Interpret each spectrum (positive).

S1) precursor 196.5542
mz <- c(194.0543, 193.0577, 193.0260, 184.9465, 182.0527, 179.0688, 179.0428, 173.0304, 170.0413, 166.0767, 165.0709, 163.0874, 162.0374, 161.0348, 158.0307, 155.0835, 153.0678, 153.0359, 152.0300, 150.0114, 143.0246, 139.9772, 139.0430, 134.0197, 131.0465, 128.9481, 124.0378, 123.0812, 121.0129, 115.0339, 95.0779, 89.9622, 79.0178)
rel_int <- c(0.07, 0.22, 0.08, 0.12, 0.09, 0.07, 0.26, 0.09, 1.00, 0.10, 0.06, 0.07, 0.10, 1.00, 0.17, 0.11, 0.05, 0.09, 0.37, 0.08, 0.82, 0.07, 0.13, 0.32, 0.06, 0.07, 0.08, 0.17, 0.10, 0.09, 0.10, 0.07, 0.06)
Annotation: Not annotated. tR 265 s.

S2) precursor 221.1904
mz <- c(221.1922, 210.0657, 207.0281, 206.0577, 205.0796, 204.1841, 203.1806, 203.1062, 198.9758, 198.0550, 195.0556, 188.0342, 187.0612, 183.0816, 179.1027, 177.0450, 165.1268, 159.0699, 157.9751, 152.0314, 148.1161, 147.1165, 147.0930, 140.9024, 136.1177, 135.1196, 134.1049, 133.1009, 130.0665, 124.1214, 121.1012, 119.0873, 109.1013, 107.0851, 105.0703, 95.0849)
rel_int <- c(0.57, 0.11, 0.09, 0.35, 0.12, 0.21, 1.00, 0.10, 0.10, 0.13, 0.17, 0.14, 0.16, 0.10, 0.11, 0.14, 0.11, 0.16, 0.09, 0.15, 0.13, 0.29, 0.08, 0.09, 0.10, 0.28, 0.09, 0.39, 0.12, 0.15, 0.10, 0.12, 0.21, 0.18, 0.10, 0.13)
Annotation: Neutral losses: H2O to 203.1806, C4H8 to 165.1268. By mass alone: 147.1165 C11H15+, 133.1009 C10H13+, 121.1012 C9H13+, 109.1013 C8H13+, 107.0851 C8H11+, 105.0703 C8H9+, 95.0849 C7H11+. tR 269 s.

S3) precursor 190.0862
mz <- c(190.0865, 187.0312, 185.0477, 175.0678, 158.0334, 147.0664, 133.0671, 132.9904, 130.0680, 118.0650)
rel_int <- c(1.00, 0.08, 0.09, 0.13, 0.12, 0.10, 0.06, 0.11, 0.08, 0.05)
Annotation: Ion formula probably C11H12NO2+. tR 271 s.

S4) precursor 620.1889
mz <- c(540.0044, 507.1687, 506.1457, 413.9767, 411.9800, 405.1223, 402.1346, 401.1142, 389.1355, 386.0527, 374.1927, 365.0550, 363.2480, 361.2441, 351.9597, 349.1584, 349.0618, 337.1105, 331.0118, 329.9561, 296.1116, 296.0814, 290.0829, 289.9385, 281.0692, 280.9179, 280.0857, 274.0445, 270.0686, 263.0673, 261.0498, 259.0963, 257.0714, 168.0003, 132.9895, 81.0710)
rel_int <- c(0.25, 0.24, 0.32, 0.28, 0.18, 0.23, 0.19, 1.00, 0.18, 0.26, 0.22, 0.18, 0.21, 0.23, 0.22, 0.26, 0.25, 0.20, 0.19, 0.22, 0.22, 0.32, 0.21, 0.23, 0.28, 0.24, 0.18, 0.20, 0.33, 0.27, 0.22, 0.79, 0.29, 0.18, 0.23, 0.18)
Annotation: Neutral losses: C12H20O10 to 296.0814. tR 271 s.

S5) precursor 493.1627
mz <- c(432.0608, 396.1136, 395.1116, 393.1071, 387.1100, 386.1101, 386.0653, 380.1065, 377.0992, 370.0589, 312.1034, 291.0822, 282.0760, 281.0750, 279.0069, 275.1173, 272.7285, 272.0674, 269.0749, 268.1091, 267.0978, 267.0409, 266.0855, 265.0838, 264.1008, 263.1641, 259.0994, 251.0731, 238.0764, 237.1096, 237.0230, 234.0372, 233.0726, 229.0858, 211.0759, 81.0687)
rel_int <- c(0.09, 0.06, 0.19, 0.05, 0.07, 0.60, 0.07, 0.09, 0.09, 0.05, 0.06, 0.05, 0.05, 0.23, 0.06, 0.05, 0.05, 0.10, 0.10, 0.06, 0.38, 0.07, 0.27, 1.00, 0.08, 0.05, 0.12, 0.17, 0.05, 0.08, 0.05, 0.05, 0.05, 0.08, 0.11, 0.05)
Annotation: Ion C29H26NaO6+, likely [M+Na]+ of C29H26O6; structure open. This scan alone may not settle the call. tR 273 s.
Fragment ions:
- 386.1101: C22H19NaO5+•
- 377.0992: C20H18NaO6+ (C9H8 lost)
- 291.0822: C13H16NaO6+
- 272.0674: C15H12O5+•
- 267.0978: C15H16NaO3+
- 265.0838: C15H14NaO3+
- 229.0858: C14H13O3+
- 211.0759: C14H11O2+

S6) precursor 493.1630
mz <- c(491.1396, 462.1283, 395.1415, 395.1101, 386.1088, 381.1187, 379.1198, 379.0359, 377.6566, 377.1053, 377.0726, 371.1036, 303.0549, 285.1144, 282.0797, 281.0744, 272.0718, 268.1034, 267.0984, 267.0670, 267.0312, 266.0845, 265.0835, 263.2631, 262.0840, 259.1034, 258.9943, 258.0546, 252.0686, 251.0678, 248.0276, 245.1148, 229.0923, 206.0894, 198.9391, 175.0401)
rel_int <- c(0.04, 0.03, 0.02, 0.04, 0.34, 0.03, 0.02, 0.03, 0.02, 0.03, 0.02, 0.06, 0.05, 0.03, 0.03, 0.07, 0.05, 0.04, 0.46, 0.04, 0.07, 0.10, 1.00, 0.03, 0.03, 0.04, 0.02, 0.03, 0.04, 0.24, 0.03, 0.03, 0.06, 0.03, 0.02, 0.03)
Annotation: Ion C29H26NaO6+, likely [M+Na]+ of C29H26O6; structure open. This scan alone may not settle the call. tR 274 s.
Fragment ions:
- 371.1036: C25H16NaO2+ (C4H10O4 lost)
- 267.0984: C15H16NaO3+
- 265.0835: C15H14NaO3+
- 251.0678: C14H12NaO3+

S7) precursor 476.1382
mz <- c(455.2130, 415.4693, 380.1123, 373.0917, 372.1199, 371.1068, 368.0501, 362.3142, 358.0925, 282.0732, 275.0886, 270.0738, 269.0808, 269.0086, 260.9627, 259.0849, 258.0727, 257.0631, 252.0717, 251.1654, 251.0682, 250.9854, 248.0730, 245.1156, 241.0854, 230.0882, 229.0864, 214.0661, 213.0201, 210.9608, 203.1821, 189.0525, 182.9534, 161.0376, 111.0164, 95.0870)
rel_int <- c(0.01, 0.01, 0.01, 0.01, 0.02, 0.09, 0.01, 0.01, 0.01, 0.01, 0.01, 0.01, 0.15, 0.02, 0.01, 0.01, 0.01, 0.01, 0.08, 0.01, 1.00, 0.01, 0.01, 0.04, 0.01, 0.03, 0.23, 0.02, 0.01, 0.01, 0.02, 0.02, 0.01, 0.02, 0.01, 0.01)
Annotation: Unassigned. tR 274 s.

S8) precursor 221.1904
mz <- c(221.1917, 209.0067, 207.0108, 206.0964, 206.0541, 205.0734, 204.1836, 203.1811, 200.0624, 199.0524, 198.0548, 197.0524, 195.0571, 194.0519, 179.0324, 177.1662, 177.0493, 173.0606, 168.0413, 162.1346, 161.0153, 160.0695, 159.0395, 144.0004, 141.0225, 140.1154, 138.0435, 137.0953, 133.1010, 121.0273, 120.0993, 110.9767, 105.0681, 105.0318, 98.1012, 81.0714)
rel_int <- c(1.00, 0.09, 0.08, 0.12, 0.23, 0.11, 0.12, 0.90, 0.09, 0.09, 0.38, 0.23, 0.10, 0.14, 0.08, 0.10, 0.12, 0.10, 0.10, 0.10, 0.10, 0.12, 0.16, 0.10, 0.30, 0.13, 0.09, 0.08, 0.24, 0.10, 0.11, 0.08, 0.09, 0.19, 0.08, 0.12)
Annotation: By mass alone: 133.1010 C10H13+. tR 275 s.

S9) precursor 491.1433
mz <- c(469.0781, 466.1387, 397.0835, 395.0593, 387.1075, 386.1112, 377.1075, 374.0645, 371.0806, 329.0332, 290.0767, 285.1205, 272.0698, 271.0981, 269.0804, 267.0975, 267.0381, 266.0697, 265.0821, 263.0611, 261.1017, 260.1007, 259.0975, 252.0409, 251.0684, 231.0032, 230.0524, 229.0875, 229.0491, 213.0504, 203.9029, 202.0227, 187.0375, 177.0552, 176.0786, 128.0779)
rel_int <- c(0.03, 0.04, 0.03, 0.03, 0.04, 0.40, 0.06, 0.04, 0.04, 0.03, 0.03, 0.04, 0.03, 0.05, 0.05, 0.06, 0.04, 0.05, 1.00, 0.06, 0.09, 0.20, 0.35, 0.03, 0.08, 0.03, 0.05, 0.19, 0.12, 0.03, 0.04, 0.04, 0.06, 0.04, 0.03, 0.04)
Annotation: Candidate ion formulas, none certain: C24H24N2NaO8+ (score 0.09, explains 90%). tR 275 s.

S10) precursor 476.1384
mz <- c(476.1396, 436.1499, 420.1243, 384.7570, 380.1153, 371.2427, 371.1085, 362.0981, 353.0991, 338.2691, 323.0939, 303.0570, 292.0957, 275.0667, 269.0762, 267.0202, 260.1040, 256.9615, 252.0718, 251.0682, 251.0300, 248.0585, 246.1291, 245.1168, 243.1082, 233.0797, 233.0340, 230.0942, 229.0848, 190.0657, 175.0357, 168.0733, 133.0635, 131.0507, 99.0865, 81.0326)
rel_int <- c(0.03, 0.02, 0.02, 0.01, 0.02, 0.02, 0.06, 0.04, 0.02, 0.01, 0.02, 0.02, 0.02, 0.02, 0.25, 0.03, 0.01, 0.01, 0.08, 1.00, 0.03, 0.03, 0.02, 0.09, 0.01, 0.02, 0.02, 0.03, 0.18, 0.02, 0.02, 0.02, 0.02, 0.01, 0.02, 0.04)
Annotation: No annotation. tR 276 s.

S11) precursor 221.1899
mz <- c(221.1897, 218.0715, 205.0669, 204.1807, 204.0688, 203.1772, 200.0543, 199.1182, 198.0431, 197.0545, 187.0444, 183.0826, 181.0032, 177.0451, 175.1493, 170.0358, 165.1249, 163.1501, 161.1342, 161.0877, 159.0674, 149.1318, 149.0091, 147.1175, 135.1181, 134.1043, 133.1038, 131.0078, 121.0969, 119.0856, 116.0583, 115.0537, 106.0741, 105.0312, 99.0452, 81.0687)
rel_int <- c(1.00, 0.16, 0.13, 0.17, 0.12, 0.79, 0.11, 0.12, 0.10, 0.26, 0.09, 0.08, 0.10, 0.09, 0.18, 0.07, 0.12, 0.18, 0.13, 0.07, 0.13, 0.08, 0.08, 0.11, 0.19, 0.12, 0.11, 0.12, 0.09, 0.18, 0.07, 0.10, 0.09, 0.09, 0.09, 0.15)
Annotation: The ion is C15H25O+. tR 276 s.

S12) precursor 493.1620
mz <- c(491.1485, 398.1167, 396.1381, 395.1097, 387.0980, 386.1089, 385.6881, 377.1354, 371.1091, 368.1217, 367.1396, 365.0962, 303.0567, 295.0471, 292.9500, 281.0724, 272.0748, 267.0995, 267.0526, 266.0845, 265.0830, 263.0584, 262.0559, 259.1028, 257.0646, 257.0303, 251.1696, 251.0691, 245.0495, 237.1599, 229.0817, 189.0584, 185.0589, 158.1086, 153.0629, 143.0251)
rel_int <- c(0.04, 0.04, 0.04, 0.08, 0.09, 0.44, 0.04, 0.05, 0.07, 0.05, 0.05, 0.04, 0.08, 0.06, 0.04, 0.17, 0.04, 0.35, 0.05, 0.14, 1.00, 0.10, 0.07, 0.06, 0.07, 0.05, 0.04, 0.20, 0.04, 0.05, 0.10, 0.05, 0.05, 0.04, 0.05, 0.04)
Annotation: Ion C29H26NaO6+, likely [M+Na]+ of C29H26O6; structure open. This scan alone may not settle the call. tR 276 s.
Fragment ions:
- 387.0980: C25H16NaO3+ (C4H10O3 lost)
- 377.1354: C21H22NaO5+ (C8H4O lost)
- 267.0995: C15H16NaO3+
- 265.0830: C15H14NaO3+
- 185.0589: C12H9O2+

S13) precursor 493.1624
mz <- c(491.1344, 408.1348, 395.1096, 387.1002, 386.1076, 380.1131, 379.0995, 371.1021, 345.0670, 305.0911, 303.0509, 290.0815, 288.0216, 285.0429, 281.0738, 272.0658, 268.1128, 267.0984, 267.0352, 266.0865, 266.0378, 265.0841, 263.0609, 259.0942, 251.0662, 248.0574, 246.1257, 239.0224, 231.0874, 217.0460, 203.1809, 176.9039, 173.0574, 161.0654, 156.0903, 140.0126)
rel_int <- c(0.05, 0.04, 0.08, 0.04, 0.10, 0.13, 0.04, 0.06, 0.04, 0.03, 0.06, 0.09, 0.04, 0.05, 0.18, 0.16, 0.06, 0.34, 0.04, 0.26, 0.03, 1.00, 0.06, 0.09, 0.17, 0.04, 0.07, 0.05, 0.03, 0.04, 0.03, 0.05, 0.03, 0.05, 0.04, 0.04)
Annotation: Ion C29H26NaO6+, likely [M+Na]+ of C29H26O6; structure open. This scan alone may not settle the call. tR 277 s.
Fragment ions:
- 371.1021: C25H16NaO2+ (C4H10O4 lost)
- 272.0658: C13H13NaO5+•
- 267.0984: C15H16NaO3+
- 265.0841: C15H14NaO3+
- 259.0942: C13H16NaO4+

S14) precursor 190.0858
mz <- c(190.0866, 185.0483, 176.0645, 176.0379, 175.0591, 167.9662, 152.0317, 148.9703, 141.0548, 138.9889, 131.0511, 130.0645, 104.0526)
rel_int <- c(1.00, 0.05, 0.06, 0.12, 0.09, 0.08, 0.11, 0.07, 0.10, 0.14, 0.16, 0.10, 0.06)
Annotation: Ion formula probably C11H12NO2+. tR 278 s.

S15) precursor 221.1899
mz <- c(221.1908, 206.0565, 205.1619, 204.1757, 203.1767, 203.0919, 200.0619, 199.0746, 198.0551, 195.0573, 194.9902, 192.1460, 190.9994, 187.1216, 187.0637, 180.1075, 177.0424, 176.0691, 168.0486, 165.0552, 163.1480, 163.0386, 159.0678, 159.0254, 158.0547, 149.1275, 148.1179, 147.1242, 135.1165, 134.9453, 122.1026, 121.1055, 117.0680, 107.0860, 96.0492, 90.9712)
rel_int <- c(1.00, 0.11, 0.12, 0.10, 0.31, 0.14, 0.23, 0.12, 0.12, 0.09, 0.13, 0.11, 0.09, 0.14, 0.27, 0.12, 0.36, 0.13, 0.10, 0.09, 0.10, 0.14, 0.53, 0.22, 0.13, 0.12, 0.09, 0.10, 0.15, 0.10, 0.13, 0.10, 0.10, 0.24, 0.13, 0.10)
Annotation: Ion formula probably C15H25O+. Much of the strong signal is not assigned to this ion. tR 279 s.

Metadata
Instrument: maXis 4G
Method: maXis 4G LC-MS
Run type: blank
Data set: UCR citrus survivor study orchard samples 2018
